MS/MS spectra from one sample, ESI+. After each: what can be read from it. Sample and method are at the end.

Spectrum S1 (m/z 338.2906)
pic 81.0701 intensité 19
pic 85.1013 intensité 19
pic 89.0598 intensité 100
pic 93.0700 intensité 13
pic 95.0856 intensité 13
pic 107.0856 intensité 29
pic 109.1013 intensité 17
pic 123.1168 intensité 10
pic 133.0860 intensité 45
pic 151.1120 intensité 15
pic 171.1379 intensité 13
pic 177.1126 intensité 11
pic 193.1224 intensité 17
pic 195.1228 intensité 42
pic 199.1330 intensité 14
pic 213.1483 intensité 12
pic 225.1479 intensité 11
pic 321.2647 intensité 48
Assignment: Precursor loses NH3 to 321.2647. Fragments with one fitting formula: 133.0860 C6H13O3+, 123.1168 C9H15+, 109.1013 C8H13+, 107.0856 C8H11+, 95.0856 C7H11+, 93.0700 C7H9+, 89.0598 C4H9O2+, 85.1013 C6H13+, 81.0701 C6H9+. Formula: undetermined. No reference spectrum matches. Retention 10.1 min.

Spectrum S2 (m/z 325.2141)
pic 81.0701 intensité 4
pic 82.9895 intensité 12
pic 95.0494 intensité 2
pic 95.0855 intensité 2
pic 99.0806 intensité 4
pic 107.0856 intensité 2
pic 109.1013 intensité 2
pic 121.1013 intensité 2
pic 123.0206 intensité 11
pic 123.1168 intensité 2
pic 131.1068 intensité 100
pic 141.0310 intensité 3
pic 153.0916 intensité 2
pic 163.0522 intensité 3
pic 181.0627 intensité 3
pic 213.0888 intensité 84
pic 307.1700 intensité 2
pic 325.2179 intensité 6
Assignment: Ion formula probably C15H34O5P+. Retention 10.1 min.
Annotated peaks: m/z 82.9895 H4O3P+; m/z 123.0206 C3H8O3P+; m/z 131.1068 C7H15O2+ (loss of C8H19O3P); m/z 213.0888 C7H18O5P+ (loss of C8H16); m/z 325.2179 C15H34O5P+ (precursor)

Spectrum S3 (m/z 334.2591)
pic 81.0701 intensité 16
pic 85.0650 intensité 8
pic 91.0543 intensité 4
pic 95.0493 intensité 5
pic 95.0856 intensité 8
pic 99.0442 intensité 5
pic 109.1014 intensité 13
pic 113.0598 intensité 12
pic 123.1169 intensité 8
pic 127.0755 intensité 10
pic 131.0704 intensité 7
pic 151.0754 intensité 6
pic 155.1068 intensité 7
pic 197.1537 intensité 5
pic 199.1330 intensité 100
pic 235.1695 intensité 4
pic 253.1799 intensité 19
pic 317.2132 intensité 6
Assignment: C17H36NO5+; most likely C17H32O5 as [M+NH4]+. No structure assigned. Some main peaks are unassigned, so the spectrum may be mixed. Retention 10.2 min.

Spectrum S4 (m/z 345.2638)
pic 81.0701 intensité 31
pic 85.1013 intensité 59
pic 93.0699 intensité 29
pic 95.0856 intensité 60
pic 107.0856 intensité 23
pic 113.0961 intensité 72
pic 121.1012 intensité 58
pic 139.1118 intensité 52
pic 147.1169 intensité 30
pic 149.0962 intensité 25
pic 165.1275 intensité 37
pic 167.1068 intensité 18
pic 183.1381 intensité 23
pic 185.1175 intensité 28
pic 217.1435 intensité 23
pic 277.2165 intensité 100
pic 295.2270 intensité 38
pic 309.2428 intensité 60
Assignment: Tentatively the lipid FA 18:1;O3 methyl ester (C19H36O5, [M+H]+). Retention 10.2 min.
Annotated peaks: m/z 81.0701 C6H9+; m/z 85.1013 C6H13+; m/z 93.0699 C7H9+; m/z 95.0856 C7H11+; m/z 107.0856 C8H11+; m/z 113.0961 C7H13O+; m/z 139.1118 C9H15O+; m/z 147.1169 C11H15+ (loss of C8H22O5); m/z 149.0962 C10H13O+ (loss of C9H24O4); m/z 165.1275 C11H17O+ (loss of C8H20O4); m/z 167.1068 C10H15O2+ (loss of C9H22O3); m/z 183.1381 C11H19O2+ (loss of C8H18O3); m/z 185.1175 C10H17O3+ (loss of C9H20O2); m/z 217.1435 C11H21O4+ (loss of C8H16O); m/z 277.2165 C18H29O2+ (loss of CH8O3); m/z 295.2270 C18H31O3+ (loss of CH6O2); m/z 309.2428 C19H33O3+ (loss of 2 H2O)

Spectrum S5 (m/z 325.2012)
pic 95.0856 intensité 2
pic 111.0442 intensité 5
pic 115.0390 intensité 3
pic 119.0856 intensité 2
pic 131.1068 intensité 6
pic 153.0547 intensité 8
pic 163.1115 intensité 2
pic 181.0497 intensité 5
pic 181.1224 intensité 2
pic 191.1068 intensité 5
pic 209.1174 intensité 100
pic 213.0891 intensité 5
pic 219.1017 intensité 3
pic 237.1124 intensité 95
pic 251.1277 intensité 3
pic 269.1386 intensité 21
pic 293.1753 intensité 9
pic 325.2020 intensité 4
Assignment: C18H29O5+; most likely C18H28O5 as [M+H]+. No structure assigned. Retention 10.2 min.
Annotated peaks: m/z 111.0442 C6H7O2+; m/z 131.1068 C7H15O2+ (loss of C11H14O3); m/z 153.0547 C8H9O3+ (loss of C10H20O2); m/z 181.0497 C9H9O4+ (loss of C9H20O); m/z 191.1068 C12H15O2+ (loss of C6H14O3); m/z 209.1174 C12H17O3+ (loss of C6H12O2); m/z 237.1124 C13H17O4+ (loss of C5H12O); m/z 269.1386 C14H21O5+ (loss of C4H8); m/z 293.1753 C17H25O4+ (loss of CH4O); m/z 325.2020 C18H29O5+ (precursor)

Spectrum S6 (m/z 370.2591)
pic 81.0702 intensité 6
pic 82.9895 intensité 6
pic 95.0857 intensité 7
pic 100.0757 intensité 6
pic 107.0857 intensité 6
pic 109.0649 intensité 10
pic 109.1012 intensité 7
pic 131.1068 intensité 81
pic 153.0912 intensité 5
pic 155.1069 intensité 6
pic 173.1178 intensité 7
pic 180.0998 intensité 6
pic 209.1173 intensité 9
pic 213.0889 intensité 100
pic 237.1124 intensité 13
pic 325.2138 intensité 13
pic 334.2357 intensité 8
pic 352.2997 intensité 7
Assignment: Ion formula probably C20H36NO5+. Retention 10.2 min.

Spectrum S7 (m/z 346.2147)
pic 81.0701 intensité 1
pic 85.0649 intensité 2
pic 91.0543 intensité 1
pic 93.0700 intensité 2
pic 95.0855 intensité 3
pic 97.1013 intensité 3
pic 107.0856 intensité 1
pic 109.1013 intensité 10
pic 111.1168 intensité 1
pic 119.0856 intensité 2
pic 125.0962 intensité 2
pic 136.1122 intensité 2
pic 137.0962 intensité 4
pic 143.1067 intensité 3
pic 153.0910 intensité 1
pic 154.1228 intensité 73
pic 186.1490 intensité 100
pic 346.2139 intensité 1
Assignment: Ion formula probably C19H33KNO2+. This ion alone may not settle the call. Retention 10.2 min.
Annotated peaks: m/z 109.1013 C8H13+; m/z 154.1228 C9H16NO+ (loss of C10H17KO); m/z 186.1490 C10H20NO2+ (loss of C9H13K); m/z 346.2139 C19H33KNO2+ (precursor)

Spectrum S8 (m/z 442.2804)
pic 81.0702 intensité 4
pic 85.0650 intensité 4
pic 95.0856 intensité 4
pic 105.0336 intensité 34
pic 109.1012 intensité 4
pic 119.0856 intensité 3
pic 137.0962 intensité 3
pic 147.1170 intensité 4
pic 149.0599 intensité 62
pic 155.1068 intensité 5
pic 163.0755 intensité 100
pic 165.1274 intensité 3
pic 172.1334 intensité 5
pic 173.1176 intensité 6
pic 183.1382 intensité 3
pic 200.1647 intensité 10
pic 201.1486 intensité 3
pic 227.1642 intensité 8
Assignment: Ion formula probably C23H40NO7+. Retention 10.2 min.
Annotated peaks: m/z 81.0702 C6H9+; m/z 85.0650 C5H9O+; m/z 95.0856 C7H11+; m/z 105.0336 C7H5O+; m/z 109.1012 C8H13+; m/z 147.1170 C11H15+; m/z 149.0599 C9H9O2+; m/z 155.1068 C9H15O2+; m/z 163.0755 C10H11O2+; m/z 172.1334 C9H18NO2+; m/z 173.1176 C9H17O3+; m/z 200.1647 C11H22NO2+; m/z 227.1642 C13H23O3+

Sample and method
Source given for the study: environmental samples
Acquired on: Q Exactive
Study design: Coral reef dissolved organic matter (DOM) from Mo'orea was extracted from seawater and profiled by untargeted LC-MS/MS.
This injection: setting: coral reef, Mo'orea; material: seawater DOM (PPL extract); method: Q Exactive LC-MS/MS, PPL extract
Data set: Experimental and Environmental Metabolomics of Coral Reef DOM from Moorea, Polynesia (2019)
